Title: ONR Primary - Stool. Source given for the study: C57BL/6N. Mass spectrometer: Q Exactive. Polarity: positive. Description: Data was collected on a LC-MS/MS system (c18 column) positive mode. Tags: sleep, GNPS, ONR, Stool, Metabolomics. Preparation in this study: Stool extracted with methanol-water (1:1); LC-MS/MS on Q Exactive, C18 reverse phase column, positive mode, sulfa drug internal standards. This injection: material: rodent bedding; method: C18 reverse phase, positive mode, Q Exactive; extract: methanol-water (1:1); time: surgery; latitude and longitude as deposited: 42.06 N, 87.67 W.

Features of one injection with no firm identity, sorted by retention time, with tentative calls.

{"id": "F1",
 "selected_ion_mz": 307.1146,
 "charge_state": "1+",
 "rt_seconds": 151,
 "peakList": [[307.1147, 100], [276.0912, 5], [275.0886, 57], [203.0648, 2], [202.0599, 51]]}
C14H20NaO6+; most likely C14H20O6 as [M+Na]+. No structure assigned. Estimated probability 0.82.
Peaks:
307.1147 C14H20NaO6+ precursor
275.0886 C13H16NaO5+ (CH4O lost)
202.0599 C10H11NaO3+•

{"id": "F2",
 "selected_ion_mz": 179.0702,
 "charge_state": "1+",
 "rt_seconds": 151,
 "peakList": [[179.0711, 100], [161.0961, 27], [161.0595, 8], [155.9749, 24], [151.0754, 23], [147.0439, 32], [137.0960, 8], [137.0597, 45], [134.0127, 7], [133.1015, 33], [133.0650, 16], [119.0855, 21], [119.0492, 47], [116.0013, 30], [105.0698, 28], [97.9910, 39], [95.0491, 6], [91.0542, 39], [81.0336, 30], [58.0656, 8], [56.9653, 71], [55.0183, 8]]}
C10H11O3+; most likely C10H10O3 as [M+H]+. No structure assigned. Estimated probability 0.71.
Peaks:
179.0711 C10H11O3+ precursor
161.0595 C10H9O2+ (H2O lost)
151.0754 C9H11O2+ (CO lost)
147.0439 C9H7O2+ (CH4O lost)
137.0597 C8H9O2+ (C2H2O lost)
133.0650 C9H9O+ (CH2O2 lost)
119.0492 C8H7O+ (C2H4O2 lost)
105.0698 C8H9+ (C2H2O3 lost)
95.0491 C6H7O+ (C4H4O2 lost)
91.0542 C7H7+ (C3H4O3 lost)
81.0336 C5H5O+ (C5H6O2 lost)
55.0183 C3H3O+

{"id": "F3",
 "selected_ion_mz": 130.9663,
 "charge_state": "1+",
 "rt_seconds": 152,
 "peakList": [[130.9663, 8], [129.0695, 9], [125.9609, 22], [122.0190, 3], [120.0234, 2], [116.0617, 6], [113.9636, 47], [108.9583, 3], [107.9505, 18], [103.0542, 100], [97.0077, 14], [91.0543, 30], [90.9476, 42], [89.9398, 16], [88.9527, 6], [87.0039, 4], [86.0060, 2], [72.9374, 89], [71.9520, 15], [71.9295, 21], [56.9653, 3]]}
Likely iron adduct ion: FeC2H5NO2+. Estimated probability 0.97.

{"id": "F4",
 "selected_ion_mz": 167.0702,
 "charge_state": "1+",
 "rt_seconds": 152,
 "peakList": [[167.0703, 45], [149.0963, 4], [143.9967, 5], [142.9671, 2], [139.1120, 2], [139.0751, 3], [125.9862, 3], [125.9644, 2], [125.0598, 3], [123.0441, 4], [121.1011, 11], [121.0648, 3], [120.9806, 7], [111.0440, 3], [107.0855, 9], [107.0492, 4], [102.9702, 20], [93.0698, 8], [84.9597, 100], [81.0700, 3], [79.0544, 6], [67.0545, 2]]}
Composition C9H11O3+; not identified further. Much of the strong signal is not assigned to this ion.

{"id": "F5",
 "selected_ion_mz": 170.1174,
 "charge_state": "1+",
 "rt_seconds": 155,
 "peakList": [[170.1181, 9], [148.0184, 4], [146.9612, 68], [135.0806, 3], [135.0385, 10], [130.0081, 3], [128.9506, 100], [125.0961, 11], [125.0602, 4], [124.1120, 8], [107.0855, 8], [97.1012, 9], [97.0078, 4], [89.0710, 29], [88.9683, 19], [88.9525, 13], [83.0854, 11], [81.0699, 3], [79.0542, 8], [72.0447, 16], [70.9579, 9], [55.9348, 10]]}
Composition C9H16NO2+; not identified further. Much of the strong signal is not assigned to this ion.

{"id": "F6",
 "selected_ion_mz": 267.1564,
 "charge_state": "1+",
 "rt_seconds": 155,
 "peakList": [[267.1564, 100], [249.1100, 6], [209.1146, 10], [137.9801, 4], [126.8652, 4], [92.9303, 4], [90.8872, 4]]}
Tentative composition C13H24NaO4+.

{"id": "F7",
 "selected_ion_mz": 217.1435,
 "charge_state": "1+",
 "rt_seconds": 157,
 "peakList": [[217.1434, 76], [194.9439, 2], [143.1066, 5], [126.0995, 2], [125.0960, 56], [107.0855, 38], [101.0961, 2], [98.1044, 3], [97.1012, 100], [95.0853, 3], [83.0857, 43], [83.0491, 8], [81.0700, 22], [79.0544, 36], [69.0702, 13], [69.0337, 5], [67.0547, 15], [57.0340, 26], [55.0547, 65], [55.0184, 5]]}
A weak lead: MG 8:0;O, C11H22O5, [M+H-H2O]+. Estimated probability 0.78.
Peaks:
217.1434 C11H21O4+ precursor
143.1066 C8H15O2+ (C3H6O2 lost)
125.0960 C8H13O+ (C3H8O3 lost)
107.0855 C8H11+
97.1012 C7H13+
83.0857 C6H11+
83.0491 C5H7O+
81.0700 C6H9+
79.0544 C6H7+
69.0702 C5H9+
69.0337 C4H5O+
67.0547 C5H7+
57.0340 C3H5O+
55.0547 C4H7+
55.0184 C3H3O+

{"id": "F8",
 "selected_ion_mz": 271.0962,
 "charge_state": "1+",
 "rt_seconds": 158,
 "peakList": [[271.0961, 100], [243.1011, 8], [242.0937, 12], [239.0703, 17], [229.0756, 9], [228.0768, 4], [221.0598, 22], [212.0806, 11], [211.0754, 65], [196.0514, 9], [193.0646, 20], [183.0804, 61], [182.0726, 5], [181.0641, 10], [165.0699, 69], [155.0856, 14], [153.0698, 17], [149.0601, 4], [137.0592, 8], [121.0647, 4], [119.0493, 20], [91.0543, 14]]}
Tentatively COc1cc(C=Cc2ccc(O)c(C=O)c2)ccc1O or a related isomer (C16H14O4, [M+H]+). Likely class: Stilbenes. Estimated probability 0.50.
Peaks:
271.0961 C16H15O4+ precursor
243.1011 C15H15O3+ (CO lost)
242.0937 C15H14O3+•
239.0703 C15H11O3+ (CH4O lost)
221.0598 C15H9O2+ (CH6O2 lost)
211.0754 C14H11O2+ (C2H4O2 lost)
196.0514 C13H8O2+•
193.0646 C14H9O+ (C2H6O3 lost)
183.0804 C13H11O+ (C3H4O3 lost)
181.0641 C13H9O+ (C3H6O3 lost)
165.0699 C13H9+
155.0856 C12H11+
153.0698 C12H9+
149.0601 C9H9O2+
137.0592 C8H9O2+
121.0647 C8H9O+
119.0493 C8H7O+
91.0543 C7H7+
Structure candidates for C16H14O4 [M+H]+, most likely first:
12% COc1cc(C=Cc2ccc(O)c(C=O)c2)ccc1O
5% COc1cc(C=Cc2ccc(O)cc2)cc(C=O)c1O (in silico)
83% not listed
